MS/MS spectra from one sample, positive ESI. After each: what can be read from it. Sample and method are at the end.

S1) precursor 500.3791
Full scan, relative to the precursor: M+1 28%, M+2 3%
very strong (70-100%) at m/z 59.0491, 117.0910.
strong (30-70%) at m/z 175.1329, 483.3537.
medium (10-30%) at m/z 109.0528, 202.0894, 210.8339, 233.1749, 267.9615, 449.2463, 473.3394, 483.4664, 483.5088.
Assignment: [M+NH4]+ of C24H50O9, probably PPG (8), CC(O)COC(C)COC(C)COC(C)COC(C)COC(C)COC(C)COC(C)CO. Estimated probability 0.89. Retention time: 121 s. Energy setting: 23.
Annotated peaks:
- 483.3537: C24H51O9+
- 233.1749: C12H25O4+
- 175.1329: C9H19O3+
- 117.0910: C6H13O2+
- 59.0491: C3H7O+
Possible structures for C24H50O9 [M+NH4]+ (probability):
- PPG (8), CC(O)COC(C)COC(C)COC(C)COC(C)COC(C)COC(C)COC(C)CO (0.89)
- other (0.11)

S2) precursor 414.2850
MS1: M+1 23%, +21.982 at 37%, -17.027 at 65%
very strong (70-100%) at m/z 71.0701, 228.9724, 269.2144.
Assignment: Tentative composition C22H40NO6+. A better scan would help confirm this. Retention time: 119 s. Energy setting: 23.

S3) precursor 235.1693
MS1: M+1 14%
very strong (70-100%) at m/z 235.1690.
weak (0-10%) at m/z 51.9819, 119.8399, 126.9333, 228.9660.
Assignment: The ion is C15H23O2+. A better scan would help confirm this. Retention time: 121 s. Energy setting: 23.

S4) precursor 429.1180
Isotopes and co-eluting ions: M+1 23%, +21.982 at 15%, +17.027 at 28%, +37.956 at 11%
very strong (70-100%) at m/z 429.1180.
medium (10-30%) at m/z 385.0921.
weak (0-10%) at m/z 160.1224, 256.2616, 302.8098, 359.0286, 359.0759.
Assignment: Reads as siloxane background ion. Estimated probability 0.95. Retention time: 119 s. Energy setting: 23.

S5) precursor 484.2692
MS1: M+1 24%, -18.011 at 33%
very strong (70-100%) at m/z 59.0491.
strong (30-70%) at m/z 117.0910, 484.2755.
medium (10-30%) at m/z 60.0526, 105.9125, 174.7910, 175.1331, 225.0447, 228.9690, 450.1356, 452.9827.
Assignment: Not annotated. Retention time: 116 s. Energy setting: 23.

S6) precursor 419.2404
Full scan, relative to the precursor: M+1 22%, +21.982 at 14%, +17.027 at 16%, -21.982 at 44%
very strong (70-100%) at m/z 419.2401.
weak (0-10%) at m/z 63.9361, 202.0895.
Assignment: Tentative composition C22H36NaO6+. Another ion of the same compound would help confirm this. Retention time: 118 s. Energy setting: 23.

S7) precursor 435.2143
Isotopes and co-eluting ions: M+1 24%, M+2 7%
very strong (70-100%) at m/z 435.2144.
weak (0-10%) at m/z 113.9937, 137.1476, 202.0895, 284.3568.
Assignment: Tentative composition C22H36KO6+. Another ion of the same compound would help confirm this. Retention time: 118 s. Energy setting: 23.

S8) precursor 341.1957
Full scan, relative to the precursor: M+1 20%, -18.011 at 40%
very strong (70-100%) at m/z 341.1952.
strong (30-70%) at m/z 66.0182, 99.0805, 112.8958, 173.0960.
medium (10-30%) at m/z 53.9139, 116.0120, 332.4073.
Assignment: Tentative composition C18H29O6+. A better scan would help confirm this. Retention time: 118 s. Energy setting: 23.

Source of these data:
Source: Homo sapiens
MS platform: Thermo Orbitrap Exploris 240
Run details: material: cultured fibroblast cells; time: 72 hours post infection; treatment: mock infection; strain: HFF-hTERT fibroblasts; sample source: Primary human fibroblast cells (HFF); infection status: Uninfected
Dataset: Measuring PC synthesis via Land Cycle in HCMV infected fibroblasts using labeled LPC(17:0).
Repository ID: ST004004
